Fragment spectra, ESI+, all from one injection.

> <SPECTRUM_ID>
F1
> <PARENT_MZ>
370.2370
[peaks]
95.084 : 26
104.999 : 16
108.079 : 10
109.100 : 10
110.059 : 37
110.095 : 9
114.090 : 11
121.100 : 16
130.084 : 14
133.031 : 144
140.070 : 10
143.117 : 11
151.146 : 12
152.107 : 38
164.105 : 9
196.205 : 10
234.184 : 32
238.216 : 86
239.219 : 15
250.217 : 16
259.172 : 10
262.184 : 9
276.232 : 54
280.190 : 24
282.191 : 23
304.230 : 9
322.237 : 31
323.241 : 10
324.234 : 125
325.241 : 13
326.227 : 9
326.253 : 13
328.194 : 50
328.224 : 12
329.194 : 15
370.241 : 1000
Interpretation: Precursor loses CH2O2 to 324.234. Tentative formulas, best first: C20H36NO3S+ (score 0.62, explains 89%). The first would be C20H35NO3S as [M+H]+. Under C20H36NO3S+: peaks explained: 328.194 C17H30NO3S+, 326.253 C19H36NOS+, 324.234 C19H34NOS+, 304.230 C16H34NO2S+, 262.184 C13H28NO2S+, 259.172 C14H27O2S+, 250.217 C16H28NO+, 238.216 C15H28NO+, 234.184 C15H24NO+, 196.205 C13H26N+, 164.105 C10H14NO+, 152.107 C9H14NO+, 151.146 C11H19+, 140.070 C7H10NO2+, 133.031 C5H9O2S+, 130.084 C6H12NO2+, 121.100 C9H13+, 114.090 C6H12NO+, 110.095 C7H12N+, 110.059 C6H8NO+, 109.100 C8H13+, 108.079 C7H10N+, 104.999 C3H5O2S+, 95.084 C7H11+. RT = 549 s

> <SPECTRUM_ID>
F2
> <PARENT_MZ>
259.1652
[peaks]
95.048 : 228 <C6H7O+>
95.084 : 378 <C7H11+>
97.027 : 101 <C5H5O2+>
97.064 : 189 <C6H9O+>
103.053 : 69 <C8H7+>
105.069 : 578 <C8H9+>
107.085 : 83 <C8H11+>
109.064 : 82 <C7H9O+>
109.100 : 119 <C8H13+>
111.043 : 875 <C6H7O2+>
111.080 : 100 <C7H11O+>
113.059 : 471 <C6H9O2+>
115.053 : 283 <C9H7+>
117.069 : 1000 <C9H9+>
118.073 : 88
119.085 : 75 <C9H11+>
121.064 : 123 <C8H9O+>
125.059 : 155 <C7H9O2+>
127.075 : 127 <C7H11O2+>
128.061 : 108
129.069 : 543 <C10H9+>
131.085 : 620 <C10H11+>
137.096 : 95 <C9H13O+>
139.075 : 93 <C8H11O2+>
141.069 : 233 <C11H9+>
143.085 : 316 <C11H11+>
155.085 : 359 <C12H11+>
157.101 : 112 <C12H13+>
159.081 : 666 <C11H11O+>
160.084 : 73
181.101 : 89 <C14H13+ (C3H10O2 lost)>
183.117 : 76 <C14H15+ (C3H8O2 lost)>
217.122 : 974 <C14H17O2+ (C3H6 lost)>
218.126 : 139
243.138 : 447 <C16H19O2+ (CH4 lost)>
257.154 : 153
Interpretation: Ion formula probably C17H23O2+. This spectrum alone may not be enough to confirm it. RT = 520 s

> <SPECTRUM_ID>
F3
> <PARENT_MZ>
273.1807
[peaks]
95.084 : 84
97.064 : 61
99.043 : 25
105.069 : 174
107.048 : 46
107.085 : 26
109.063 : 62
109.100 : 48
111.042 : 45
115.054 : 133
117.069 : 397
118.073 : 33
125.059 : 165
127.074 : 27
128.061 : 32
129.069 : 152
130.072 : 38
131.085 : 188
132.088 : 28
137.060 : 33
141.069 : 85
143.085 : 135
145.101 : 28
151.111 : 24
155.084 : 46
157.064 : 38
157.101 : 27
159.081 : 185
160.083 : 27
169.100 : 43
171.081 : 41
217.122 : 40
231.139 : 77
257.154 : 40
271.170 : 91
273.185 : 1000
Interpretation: Tentative formulas, best first: C18H25O2+ (score 0.33, explains 97%). RT = 531 s

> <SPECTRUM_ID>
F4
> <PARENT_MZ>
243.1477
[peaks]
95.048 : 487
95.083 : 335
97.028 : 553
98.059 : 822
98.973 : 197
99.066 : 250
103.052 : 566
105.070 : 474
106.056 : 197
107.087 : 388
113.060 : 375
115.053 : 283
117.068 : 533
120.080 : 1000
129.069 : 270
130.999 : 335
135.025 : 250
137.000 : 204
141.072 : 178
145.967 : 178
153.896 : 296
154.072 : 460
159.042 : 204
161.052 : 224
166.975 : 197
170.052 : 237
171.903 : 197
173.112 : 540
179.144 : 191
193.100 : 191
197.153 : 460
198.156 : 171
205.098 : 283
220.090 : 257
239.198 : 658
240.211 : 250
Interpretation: Composition C15H19N2O+; not identified further. This scan alone may not settle the call. Much of the strong signal is not assigned to this ion. RT = 548 s

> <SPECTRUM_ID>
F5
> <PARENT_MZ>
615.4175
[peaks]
102.067 : 232 <C3H8N3O+>
106.064 : 109 <C7H8N+>
118.064 : 66 <C8H8N+>
124.080 : 160
133.085 : 342
135.091 : 895 <C8H11N2+>
136.095 : 74
146.094 : 89
154.159 : 72 <C10H20N+>
177.112 : 136
199.181 : 624 <C11H23N2O+>
200.183 : 75
203.154 : 102 <C13H19N2+>
227.176 : 972
228.178 : 121
248.176 : 906 <C14H22N3O+>
249.178 : 167
259.169 : 80 <C17H23O2+>
267.244 : 108 <C16H31N2O+>
276.171 : 1000
277.173 : 171
295.238 : 130
316.239 : 130 <C19H30N3O+>
340.260 : 401
341.262 : 80
344.234 : 182 <C20H30N3O2+>
389.255 : 784 <C21H33N4O3+>
390.257 : 155
453.344 : 122
457.318 : 109
474.344 : 157
502.339 : 409
503.342 : 107
570.401 : 59 <C32H52N5O4+ (CH3NO lost)>
587.429 : 157 <C32H55N6O4+ (CO lost)>
615.423 : 202 <C33H55N6O5+ precursor>
Interpretation: Likely GameXPeptide F, CC(C)CC1NC(=O)C(Cc2ccc(N)cc2)NC(=O)C(CC(C)C)NC(=O)C(CC(C)C)NC(=O)C(CC(C)C)NC1=O or a close isomer (C33H54N6O5, [M+H]+). Likely class: Carboxylic acids and derivatives. RT = 508 s.
Chance of each structure for C33H54N6O5 [M+H]+: GameXPeptide F, CC(C)CC1NC(=O)C(Cc2ccc(N)cc2)NC(=O)C(CC(C)C)NC(=O)C(CC(C)C)NC(=O)C(CC(C)C)NC1=O (0.72); something else (0.28)

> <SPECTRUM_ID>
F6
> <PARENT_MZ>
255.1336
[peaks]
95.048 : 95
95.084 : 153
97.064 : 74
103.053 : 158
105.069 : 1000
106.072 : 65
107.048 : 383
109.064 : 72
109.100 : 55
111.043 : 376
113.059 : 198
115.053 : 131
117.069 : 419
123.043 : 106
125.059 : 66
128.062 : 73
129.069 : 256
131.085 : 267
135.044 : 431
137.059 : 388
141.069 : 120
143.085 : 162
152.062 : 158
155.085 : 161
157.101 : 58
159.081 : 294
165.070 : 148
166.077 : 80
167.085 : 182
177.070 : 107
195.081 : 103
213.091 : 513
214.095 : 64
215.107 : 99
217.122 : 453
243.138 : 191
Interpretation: Tentative formulas, best first: C17H19O2+ (score 0.40, explains 100%). RT = 530 s

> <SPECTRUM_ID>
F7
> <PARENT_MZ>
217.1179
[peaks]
95.048 : 557 <C6H7O+>
96.053 : 69
97.026 : 86
98.067 : 80
105.069 : 576 <C8H9+>
106.073 : 71
107.047 : 69 <C7H7O+>
111.042 : 326 <C6H7O2+>
115.055 : 508 <C9H7+>
116.060 : 210
117.069 : 786 <C9H9+>
121.008 : 71
127.032 : 73
128.061 : 135
129.068 : 639 <C10H9+ (C4H8O2 lost)>
130.072 : 135
131.084 : 1000 <C10H11+ (C4H6O2 lost)>
132.088 : 108
141.068 : 200 <C11H9+ (C3H8O2 lost)>
142.043 : 65
145.099 : 129 <C11H13+ (C3H4O2 lost)>
153.071 : 96 <C12H9+ (C2H8O2 lost)>
154.077 : 122
155.059 : 110
155.086 : 414 <C12H11+ (C2H6O2 lost)>
157.088 : 84
158.102 : 88
159.080 : 410 <C11H11O+ (C3H6O lost)>
165.066 : 110
166.077 : 80
173.094 : 139 <C12H13O+ (C2H4O lost)>
191.086 : 684
192.093 : 188
199.112 : 71 <C14H15O+ (H2O lost)>
215.105 : 67
217.122 : 324 <C14H17O2+ precursor>
Interpretation: Likely formula C14H16O2 ([M+H]+, ion C14H17O2+). RT = 522 s

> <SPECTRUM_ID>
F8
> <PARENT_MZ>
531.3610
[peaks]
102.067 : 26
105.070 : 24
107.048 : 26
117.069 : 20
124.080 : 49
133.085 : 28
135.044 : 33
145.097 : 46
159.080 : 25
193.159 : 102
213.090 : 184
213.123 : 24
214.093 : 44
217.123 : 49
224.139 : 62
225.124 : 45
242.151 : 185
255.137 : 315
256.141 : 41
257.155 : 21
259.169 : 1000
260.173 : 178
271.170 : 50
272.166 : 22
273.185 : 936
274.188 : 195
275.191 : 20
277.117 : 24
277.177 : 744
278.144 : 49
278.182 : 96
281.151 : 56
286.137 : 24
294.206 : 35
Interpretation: Tentative formulas, best first: C27H51N2O8+ (score 0.10, explains 97%). RT = 529 s

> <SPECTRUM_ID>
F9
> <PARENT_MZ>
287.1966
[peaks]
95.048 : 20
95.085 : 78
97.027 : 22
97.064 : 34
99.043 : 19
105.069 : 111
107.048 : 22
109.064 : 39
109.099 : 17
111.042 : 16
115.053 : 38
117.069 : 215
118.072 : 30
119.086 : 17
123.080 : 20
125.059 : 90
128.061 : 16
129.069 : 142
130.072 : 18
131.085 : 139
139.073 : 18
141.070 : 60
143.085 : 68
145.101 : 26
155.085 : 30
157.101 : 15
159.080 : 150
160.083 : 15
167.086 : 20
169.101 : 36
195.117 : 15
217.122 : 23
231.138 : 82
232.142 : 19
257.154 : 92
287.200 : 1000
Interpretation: Tentative formulas, best first: C19H27O2+ (score 0.81, explains 97%); C14H27N2O4+ (score 0.13, explains 86%). Under C19H27O2+: fragment formulas: 257.154 C17H21O2+, 231.138 C15H19O2+, 217.122 C14H17O2+, 169.101 C13H13+, 159.080 C11H11O+, 157.101 C12H13+, 155.085 C12H11+, 145.101 C11H13+, 143.085 C11H11+, 141.070 C11H9+, 139.073 C8H11O2+, 131.085 C10H11+, 129.069 C10H9+, 125.059 C7H9O2+, 123.080 C8H11O+, 119.086 C9H11+, 117.069 C9H9+, 115.053 C9H7+, 111.042 C6H7O2+, 109.099 C8H13+, 109.064 C7H9O+, 107.048 C7H7O+, 105.069 C8H9+, 99.043 C5H7O2+, 97.064 C6H9O+, 97.027 C5H5O2+, 95.085 C7H11+, 95.048 C6H7O+. RT = 560 s

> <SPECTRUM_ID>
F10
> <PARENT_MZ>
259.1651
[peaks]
95.048 : 221 <C6H7O+>
95.084 : 373 <C7H11+>
97.027 : 98 <C5H5O2+>
97.064 : 185 <C6H9O+>
103.053 : 75 <C8H7+>
105.069 : 589 <C8H9+>
107.084 : 86 <C8H11+>
109.064 : 73 <C7H9O+>
109.100 : 116 <C8H13+>
111.043 : 876 <C6H7O2+>
111.079 : 98 <C7H11O+>
113.059 : 466 <C6H9O2+>
115.053 : 292 <C9H7+>
117.069 : 1000 <C9H9+>
118.073 : 91
119.085 : 73 <C9H11+>
121.064 : 130 <C8H9O+>
125.059 : 142 <C7H9O2+>
127.075 : 126 <C7H11O2+>
128.061 : 110
129.069 : 521 <C10H9+>
131.085 : 641 <C10H11+>
137.096 : 95 <C9H13O+>
139.075 : 87 <C8H11O2+>
141.069 : 221 <C11H9+>
143.085 : 331 <C11H11+>
155.085 : 382 <C12H11+>
157.101 : 109 <C12H13+>
159.080 : 661 <C11H11O+>
160.084 : 80
181.101 : 90 <C14H13+ (C3H10O2 lost)>
183.117 : 76 <C14H15+ (C3H8O2 lost)>
217.122 : 962 <C14H17O2+ (C3H6 lost)>
218.126 : 139
243.138 : 421 <C16H19O2+ (CH4 lost)>
257.154 : 165
Interpretation: Ion formula probably C17H23O2+. This spectrum alone may not be enough to confirm it. RT = 514 s

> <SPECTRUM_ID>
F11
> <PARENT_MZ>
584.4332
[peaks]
102.066 : 156 <C3H8N3O+>
117.090 : 24
124.080 : 158
133.085 : 209
144.076 : 24
146.093 : 63
155.099 : 34
166.090 : 26
168.106 : 22
177.112 : 65
199.180 : 708 <C11H23N2O+>
200.183 : 91
221.138 : 23
227.175 : 1000
228.178 : 130
245.186 : 213
246.189 : 22
295.239 : 25
303.099 : 25
340.259 : 286 <C18H34N3O3+>
341.263 : 50
358.270 : 110 <C18H36N3O4+>
359.273 : 26
425.349 : 41
453.343 : 106
454.349 : 31
471.355 : 34
584.438 : 217 <C30H58N5O6+ precursor>
Interpretation: Tentatively CC(C)CC(N)C(=O)NC(CC(C)C)C(=O)NC(CC(C)C)C(=O)NC(CC(C)C)C(=O)NC(CC(C)C)C(=O)O or a related isomer (C30H57N5O6, [M+H]+). RT = 483 s.
Chance of each structure for C30H57N5O6 [M+H]+: CC(C)CC(N)C(=O)NC(CC(C)C)C(=O)NC(CC(C)C)C(=O)NC(CC(C)C)C(=O)NC(CC(C)C)C(=O)O (0.33); CCC(C)C(NC(=O)C(CC(C)C)NC(=O)C(NC(=O)C(CC(C)C)NC(=O)C(N)CC(C)C)C(C)CC)C(=O)O (0.03); something else (0.64)

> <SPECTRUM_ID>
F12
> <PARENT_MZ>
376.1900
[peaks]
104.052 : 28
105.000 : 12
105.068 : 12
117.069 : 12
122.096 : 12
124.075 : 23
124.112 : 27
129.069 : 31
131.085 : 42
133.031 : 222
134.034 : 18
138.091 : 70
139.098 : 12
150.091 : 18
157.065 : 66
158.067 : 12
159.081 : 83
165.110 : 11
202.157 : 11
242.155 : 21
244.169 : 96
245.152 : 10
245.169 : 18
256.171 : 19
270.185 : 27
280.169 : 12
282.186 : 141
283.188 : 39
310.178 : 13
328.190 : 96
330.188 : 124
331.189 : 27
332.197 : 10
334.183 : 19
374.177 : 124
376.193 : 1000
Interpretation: Ion formula probably C17H30NO8+. Another ion of the same compound would help confirm this. RT = 487 s

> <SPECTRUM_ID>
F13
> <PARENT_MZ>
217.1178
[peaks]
95.048 : 915 <C6H7O+>
98.036 : 140
103.053 : 208 <C8H7+>
105.034 : 120 <C7H5O+>
105.069 : 824 <C8H9+>
111.044 : 712 <C6H7O2+>
112.045 : 105
115.053 : 681 <C9H7+>
116.055 : 205
117.070 : 684 <C9H9+>
121.064 : 160 <C8H9O+ (C6H8O lost)>
126.069 : 114
127.053 : 134 <C10H7+ (C4H10O2 lost)>
129.069 : 943 <C10H9+ (C4H8O2 lost)>
130.999 : 88
131.084 : 991 <C10H11+ (C4H6O2 lost)>
132.085 : 97
134.103 : 91
134.956 : 171
141.069 : 234 <C11H9+ (C3H8O2 lost)>
142.078 : 100
143.086 : 145 <C11H11+ (C3H6O2 lost)>
145.064 : 177 <C10H9O+ (C4H8O lost)>
149.058 : 94 <C9H9O2+ (C5H8 lost)>
155.085 : 1000 <C12H11+ (C2H6O2 lost)>
156.089 : 86
157.103 : 140
159.080 : 977 <C11H11O+ (C3H6O lost)>
160.084 : 313
171.080 : 88 <C12H11O+ (C2H6O lost)>
181.100 : 97 <C14H13+ (2 H2O lost)>
189.065 : 123
191.085 : 336
192.092 : 145
195.010 : 100
203.087 : 100
Interpretation: Likely formula C14H16O2 ([M+H]+, ion C14H17O2+). RT = 510 s

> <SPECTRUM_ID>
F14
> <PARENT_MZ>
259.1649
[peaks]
95.048 : 124 <C6H7O+>
95.084 : 208 <C7H11+>
97.027 : 63 <C5H5O2+>
97.064 : 113 <C6H9O+>
103.053 : 56 <C8H7+>
105.069 : 365 <C8H9+>
109.064 : 56 <C7H9O+>
109.100 : 59 <C8H13+>
111.043 : 724 <C6H7O2+>
111.080 : 67 <C7H11O+>
113.059 : 297 <C6H9O2+>
115.053 : 408 <C9H7+>
116.059 : 50
117.069 : 1000 <C9H9+>
118.072 : 102
119.085 : 56 <C9H11+>
121.064 : 71 <C8H9O+>
125.059 : 93 <C7H9O2+>
127.075 : 109 <C7H11O2+>
128.061 : 106
129.069 : 345 <C10H9+>
131.085 : 389 <C10H11+>
137.096 : 54 <C9H13O+>
139.075 : 49 <C8H11O2+>
141.069 : 159 <C11H9+>
143.085 : 179 <C11H11+>
155.085 : 228 <C12H11+>
157.065 : 61 <C11H9O+>
157.101 : 62 <C12H13+>
159.080 : 347 <C11H11O+>
171.081 : 51 <C12H11O+ (C5H12O lost)>
181.101 : 54 <C14H13+ (C3H10O2 lost)>
217.122 : 484 <C14H17O2+ (C3H6 lost)>
218.126 : 71
243.138 : 208 <C16H19O2+ (CH4 lost)>
257.154 : 301
Interpretation: Ion formula probably C17H23O2+. This spectrum alone may not be enough to confirm it. RT = 507 s

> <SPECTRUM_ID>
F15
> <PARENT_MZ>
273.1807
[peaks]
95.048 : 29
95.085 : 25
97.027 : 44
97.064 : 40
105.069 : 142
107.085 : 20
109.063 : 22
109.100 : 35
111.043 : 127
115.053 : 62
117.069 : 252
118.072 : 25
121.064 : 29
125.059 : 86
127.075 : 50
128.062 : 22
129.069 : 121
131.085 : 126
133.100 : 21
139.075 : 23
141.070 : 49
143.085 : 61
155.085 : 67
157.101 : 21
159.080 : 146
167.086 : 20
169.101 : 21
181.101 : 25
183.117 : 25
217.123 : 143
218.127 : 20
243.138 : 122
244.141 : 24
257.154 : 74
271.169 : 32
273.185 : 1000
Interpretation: Tentative formulas, best first: C18H25O2+ (score 0.32, explains 100%). RT = 535 s

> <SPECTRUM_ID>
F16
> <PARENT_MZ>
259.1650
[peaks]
95.048 : 199 <C6H7O+>
95.084 : 352 <C7H11+>
97.027 : 89 <C5H5O2+>
97.064 : 185 <C6H9O+>
103.053 : 69 <C8H7+>
105.069 : 553 <C8H9+>
107.085 : 75 <C8H11+>
109.064 : 74 <C7H9O+>
109.100 : 108 <C8H13+>
111.043 : 843 <C6H7O2+>
111.080 : 93 <C7H11O+>
113.059 : 448 <C6H9O2+>
115.053 : 300 <C9H7+>
117.069 : 1000 <C9H9+>
118.072 : 92
119.085 : 67 <C9H11+>
121.064 : 123 <C8H9O+>
125.059 : 145 <C7H9O2+>
127.075 : 126 <C7H11O2+>
128.061 : 112
129.069 : 510 <C10H9+>
131.085 : 582 <C10H11+>
133.100 : 66 <C10H13+>
137.096 : 85 <C9H13O+>
139.075 : 85 <C8H11O2+>
141.069 : 219 <C11H9+>
143.085 : 295 <C11H11+>
155.085 : 358 <C12H11+>
157.101 : 105 <C12H13+>
159.080 : 609 <C11H11O+>
181.101 : 89 <C14H13+ (C3H10O2 lost)>
183.117 : 68 <C14H15+ (C3H8O2 lost)>
217.122 : 891 <C14H17O2+ (C3H6 lost)>
218.126 : 122
243.138 : 388 <C16H19O2+ (CH4 lost)>
257.153 : 165
Interpretation: Ion formula probably C17H23O2+. This spectrum alone may not be enough to confirm it. RT = 509 s

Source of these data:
Species: Photorhabdus or Xenorhabdus
MS platform: impact
Preparation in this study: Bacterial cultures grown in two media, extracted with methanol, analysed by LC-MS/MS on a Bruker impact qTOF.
Extract: methanol
Method: Bruker impact qTOF LC-MS/MS
Material: bacterial culture extract
Data set: PhotoXeno Thai screen
Tags: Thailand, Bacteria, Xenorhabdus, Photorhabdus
